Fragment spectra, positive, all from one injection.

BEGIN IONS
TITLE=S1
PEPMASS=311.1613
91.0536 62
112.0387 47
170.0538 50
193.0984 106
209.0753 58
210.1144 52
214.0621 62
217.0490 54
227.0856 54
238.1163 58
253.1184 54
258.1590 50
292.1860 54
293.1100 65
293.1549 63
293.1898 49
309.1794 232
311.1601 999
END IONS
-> Tentative composition C15H23N2O5+. This spectrum alone may not be enough to confirm it. RT 153 s.

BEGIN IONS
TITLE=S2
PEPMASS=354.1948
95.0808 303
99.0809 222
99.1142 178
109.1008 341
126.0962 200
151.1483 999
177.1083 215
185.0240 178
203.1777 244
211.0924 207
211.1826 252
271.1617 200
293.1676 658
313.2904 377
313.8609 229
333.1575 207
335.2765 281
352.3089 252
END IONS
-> By mass alone: 151.1483 C11H19+, 109.1008 C8H13+, 99.0809 C6H11O+. No confident formula. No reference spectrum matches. RT 351 s.

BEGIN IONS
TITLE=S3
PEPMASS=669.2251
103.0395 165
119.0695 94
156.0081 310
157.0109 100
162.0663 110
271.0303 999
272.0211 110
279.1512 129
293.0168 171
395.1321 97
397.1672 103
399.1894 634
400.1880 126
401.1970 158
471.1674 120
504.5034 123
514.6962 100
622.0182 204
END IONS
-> By mass alone: 119.0695 C5H11O3+, 103.0395 C4H7O3+. No confident formula. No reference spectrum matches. RT 161 s.

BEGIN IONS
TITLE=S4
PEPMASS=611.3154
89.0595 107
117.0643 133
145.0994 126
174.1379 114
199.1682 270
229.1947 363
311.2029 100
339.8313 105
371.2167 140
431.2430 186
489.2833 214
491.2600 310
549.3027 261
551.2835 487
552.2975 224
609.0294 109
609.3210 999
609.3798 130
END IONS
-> By mass alone: 89.0595 C4H9O2+. No confident formula. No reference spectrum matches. RT 365 s.

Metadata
Organism: Homo sapiens
Acquired on: maXis impact HD
Method: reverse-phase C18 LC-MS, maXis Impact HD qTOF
Extract: 90% ethanol-water
Material: stool (fecal swab)
Title: American Gut Phase 1 - Metabolomics
Tags: human, stool, fecal, metabolome
Accession: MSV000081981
